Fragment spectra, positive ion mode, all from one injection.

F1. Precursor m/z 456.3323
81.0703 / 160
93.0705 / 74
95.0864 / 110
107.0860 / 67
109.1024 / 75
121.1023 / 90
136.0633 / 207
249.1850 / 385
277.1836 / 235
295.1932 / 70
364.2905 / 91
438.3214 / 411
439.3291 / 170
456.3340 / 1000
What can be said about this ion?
Mass differences fit H2O to 438.3214. Low-mass fragments fit 107.0860 C8H11+, 95.0864 C7H11+, 93.0705 C7H9+, 81.0703 C6H9+. Retention time: 277 s.

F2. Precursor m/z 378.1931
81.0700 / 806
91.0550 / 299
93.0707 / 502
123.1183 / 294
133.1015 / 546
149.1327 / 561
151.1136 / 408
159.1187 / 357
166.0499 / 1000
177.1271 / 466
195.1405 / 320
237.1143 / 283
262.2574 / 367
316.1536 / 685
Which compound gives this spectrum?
Low-mass fragments fit 149.1327 C11H17+, 133.1015 C10H13+, 93.0707 C7H9+, 91.0550 C7H7+, 81.0700 C6H9+. Retention time: 274 s.

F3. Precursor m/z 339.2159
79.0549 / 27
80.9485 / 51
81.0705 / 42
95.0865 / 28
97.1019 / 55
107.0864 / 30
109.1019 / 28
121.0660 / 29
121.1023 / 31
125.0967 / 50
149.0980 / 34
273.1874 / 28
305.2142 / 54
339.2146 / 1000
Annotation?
Tentative composition C19H31O5+. Retention time: 243 s.

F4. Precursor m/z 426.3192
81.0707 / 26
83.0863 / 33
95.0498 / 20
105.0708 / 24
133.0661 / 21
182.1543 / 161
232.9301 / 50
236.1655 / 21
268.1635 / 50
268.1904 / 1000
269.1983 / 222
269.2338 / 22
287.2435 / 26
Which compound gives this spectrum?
Formula candidates: C24H44NO5+ (score 0.26, explains 71%). Retention time: 284 s.

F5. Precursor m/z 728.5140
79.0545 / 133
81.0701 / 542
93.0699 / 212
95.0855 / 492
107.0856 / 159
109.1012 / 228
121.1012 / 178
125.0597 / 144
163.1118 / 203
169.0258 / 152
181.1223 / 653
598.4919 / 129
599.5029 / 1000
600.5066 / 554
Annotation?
Low-mass fragments fit 121.1012 C9H13+, 109.1012 C8H13+, 107.0856 C8H11+, 95.0855 C7H11+, 93.0699 C7H9+, 81.0701 C6H9+, 79.0545 C6H7+. Formula candidates: C40H76NO6P2+ (score 0.33, explains 100%). Retention time: 315 s.

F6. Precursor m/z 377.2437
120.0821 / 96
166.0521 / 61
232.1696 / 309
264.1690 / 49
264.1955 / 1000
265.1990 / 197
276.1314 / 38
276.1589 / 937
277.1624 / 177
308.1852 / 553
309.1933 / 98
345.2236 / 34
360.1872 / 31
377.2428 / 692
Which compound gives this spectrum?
Tentative composition C21H33N2O4+. Confidence 0.51. Retention time: 253 s.
Fragment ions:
m/z 232.1696 C15H22NO+ (C6H11NO3 lost)
m/z 264.1955 C16H26NO2+ (C5H7NO2 lost)
m/z 276.1589 C16H22NO3+ (C5H11NO lost)
m/z 308.1852 C17H26NO4+ (C4H7N lost)
m/z 377.2428 precursor

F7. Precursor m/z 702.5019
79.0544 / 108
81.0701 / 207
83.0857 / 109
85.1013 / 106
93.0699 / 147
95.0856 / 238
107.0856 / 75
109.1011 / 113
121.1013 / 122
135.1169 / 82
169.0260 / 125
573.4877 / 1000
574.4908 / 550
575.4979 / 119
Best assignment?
Tentative composition C38H73NO8P+. Confidence 0.68. Retention time: 417 s.
Fragment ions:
m/z 79.0544 C6H7+
m/z 81.0701 C6H9+
m/z 83.0857 C6H11+
m/z 85.1013 C6H13+
m/z 93.0699 C7H9+
m/z 95.0856 C7H11+
m/z 107.0856 C8H11+
m/z 109.1011 C8H13+
m/z 121.1013 C9H13+
m/z 135.1169 C10H15+
m/z 169.0260 C4H10O5P+
m/z 573.4877 C37H65O4+ (CH8NO4P lost)
Chance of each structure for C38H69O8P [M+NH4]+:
0.13 CCC=CCC=CCC=CCCCCCCCC(=O)OC(COC(=O)CCCCCCCCCCCCCCC)COP(=O)(O)OC
0.87 something else

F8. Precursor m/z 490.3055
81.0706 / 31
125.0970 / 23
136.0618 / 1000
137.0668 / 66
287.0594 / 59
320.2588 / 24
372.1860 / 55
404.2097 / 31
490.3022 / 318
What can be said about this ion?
Likely formula C25H39N5O5 ([M+H]+, ion C25H40N5O5+). Confidence 0.73. Retention time: 244 s.
Fragment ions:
m/z 136.0618 C5H6N5+
m/z 490.3022 precursor

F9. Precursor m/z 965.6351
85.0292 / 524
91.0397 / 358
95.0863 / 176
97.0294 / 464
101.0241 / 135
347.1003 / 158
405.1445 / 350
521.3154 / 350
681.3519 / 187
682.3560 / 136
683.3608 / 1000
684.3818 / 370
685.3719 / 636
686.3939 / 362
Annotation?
Low-mass fragments fit 101.0241 C4H5O3+, 97.0294 C5H5O2+, 95.0863 C7H11+, 91.0397 C3H7O3+, 85.0292 C4H5O2+. Retention time: 415 s.

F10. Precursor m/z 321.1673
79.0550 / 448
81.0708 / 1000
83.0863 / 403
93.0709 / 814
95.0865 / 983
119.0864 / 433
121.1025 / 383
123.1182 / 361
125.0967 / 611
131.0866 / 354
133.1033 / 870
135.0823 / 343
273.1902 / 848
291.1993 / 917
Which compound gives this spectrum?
Low-mass fragments fit 131.0866 C10H11+, 125.0967 C8H13O+, 119.0864 C9H11+, 95.0865 C7H11+, 93.0709 C7H9+, 83.0863 C6H11+, 81.0708 C6H9+, 79.0550 C6H7+. Retention time: 270 s.

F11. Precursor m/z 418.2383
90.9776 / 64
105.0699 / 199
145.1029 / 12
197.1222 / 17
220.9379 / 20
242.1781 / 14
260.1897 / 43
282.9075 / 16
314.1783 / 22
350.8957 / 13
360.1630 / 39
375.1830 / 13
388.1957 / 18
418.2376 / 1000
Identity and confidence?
Tentative composition C27H32NO3+. Confidence 0.81. Retention time: 241 s.
Fragment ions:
m/z 105.0699 C8H9+
m/z 418.2376 precursor

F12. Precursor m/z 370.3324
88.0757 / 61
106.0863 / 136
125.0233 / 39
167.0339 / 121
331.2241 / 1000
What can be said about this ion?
Composition C22H44NO3+; not identified further. This scan alone may not settle the call. Much of the strong signal is not assigned to this ion. Retention time: 333 s.

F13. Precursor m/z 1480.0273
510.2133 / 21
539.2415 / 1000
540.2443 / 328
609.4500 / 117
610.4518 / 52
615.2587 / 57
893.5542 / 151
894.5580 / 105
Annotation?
Tentative composition C82H149N2O16P2+. Another ion of the same compound would help confirm this. Much of the strong signal is not assigned to this ion. Retention time: 403 s.

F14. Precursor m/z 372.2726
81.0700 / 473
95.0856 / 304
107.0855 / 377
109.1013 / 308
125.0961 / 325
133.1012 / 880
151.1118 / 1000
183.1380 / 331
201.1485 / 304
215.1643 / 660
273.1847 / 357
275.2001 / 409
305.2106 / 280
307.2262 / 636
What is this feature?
Likely formula C20H34O5 ([M+NH4]+, ion C20H38NO5+). This scan alone may not settle the call. Confidence 0.91. Retention time: 314 s.
Fragment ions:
m/z 81.0700 C6H9+
m/z 95.0856 C7H11+
m/z 107.0855 C8H11+
m/z 109.1013 C8H13+
m/z 125.0961 C8H13O+
m/z 133.1012 C10H13+
m/z 151.1118 C10H15O+
m/z 183.1380 C11H19O2+ (C9H19NO3 lost)
m/z 201.1485 C11H21O3+ (C9H17NO2 lost)
m/z 215.1643 C12H23O3+ (C8H15NO2 lost)
m/z 273.1847 C18H25O2+ (C2H13NO3 lost)
m/z 275.2001 C18H27O2+ (C2H11NO3 lost)
m/z 305.2106 C19H29O3+ (CH9NO2 lost)
m/z 307.2262 C19H31O3+ (CH7NO2 lost)

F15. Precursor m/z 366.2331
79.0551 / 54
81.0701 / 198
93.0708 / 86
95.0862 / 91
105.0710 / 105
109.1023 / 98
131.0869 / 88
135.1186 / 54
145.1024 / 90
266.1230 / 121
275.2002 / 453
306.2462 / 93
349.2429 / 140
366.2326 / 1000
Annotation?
Low-mass fragments fit 95.0862 C7H11+, 93.0708 C7H9+, 81.0701 C6H9+, 79.0551 C6H7+. Retention time: 282 s.

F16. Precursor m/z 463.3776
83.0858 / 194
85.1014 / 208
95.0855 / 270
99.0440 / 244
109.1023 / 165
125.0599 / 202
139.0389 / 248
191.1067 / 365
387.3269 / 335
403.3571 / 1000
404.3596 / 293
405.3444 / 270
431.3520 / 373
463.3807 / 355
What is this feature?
Likely formula C29H50O4 ([M+H]+, ion C29H51O4+). Confidence 0.78. Retention time: 358 s.
Fragment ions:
m/z 83.0858 C6H11+
m/z 85.1014 C6H13+
m/z 95.0855 C7H11+
m/z 99.0440 C5H7O2+
m/z 125.0599 C7H9O2+
m/z 139.0389 C7H7O3+
m/z 191.1067 C12H15O2+
m/z 387.3269 C26H43O2+ (C3H8O2 lost)
m/z 403.3571 C27H47O2+ (C2H4O2 lost)
m/z 431.3520 C28H47O3+ (CH4O lost)
m/z 463.3807 precursor
Chance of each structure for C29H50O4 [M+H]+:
0.07 CC(=O)C12OC(C)(CCCC(C)CCCC(C)CCCC(C)C)CCC1(O)C(=O)C(C)=C2C
0.04 Alpha-Tocospiro A, CC(=O)C1(O)C(C)=C(C)C(=O)C12CCC(C)(CCCC(C)CCCC(C)CCCC(C)C)O2
0.89 something else

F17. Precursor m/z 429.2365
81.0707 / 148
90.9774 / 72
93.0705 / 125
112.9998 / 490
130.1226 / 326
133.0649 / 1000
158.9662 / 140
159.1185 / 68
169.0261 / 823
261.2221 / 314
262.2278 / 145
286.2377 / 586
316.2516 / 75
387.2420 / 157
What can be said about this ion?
Low-mass fragments fit 93.0705 C7H9+, 81.0707 C6H9+. Retention time: 270 s.

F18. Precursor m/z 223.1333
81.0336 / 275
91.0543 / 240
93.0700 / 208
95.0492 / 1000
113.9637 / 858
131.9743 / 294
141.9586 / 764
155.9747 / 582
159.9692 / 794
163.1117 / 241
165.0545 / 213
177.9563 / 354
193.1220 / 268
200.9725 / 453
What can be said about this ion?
Composition C13H19O3+; not identified further. May be an in-source fragment. Much of the strong signal is not assigned to this ion. Retention time: 277 s.

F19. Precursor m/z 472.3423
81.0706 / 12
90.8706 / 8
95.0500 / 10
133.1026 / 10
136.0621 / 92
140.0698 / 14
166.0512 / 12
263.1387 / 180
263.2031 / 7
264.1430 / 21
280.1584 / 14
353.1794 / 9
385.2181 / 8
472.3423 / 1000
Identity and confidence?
Low-mass fragments fit 95.0500 C6H7O+, 81.0706 C6H9+. Retention time: 286 s.

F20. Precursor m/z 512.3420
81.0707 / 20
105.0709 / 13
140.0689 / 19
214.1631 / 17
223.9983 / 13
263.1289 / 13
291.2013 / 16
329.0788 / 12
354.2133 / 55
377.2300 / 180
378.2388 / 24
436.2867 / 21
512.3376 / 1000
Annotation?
Low-mass fragments fit 105.0709 C8H9+, 81.0707 C6H9+. Retention time: 283 s.

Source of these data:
Source: Zea mays with Bacillus subtilis
Instrument: Q-Exactive
Study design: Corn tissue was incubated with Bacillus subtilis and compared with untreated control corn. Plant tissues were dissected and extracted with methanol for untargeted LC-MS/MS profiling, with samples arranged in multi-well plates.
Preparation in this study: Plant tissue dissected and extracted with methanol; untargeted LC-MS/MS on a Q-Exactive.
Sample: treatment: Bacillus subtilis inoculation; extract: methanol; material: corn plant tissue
Project: Corn-Bacillus Interaction V
Repository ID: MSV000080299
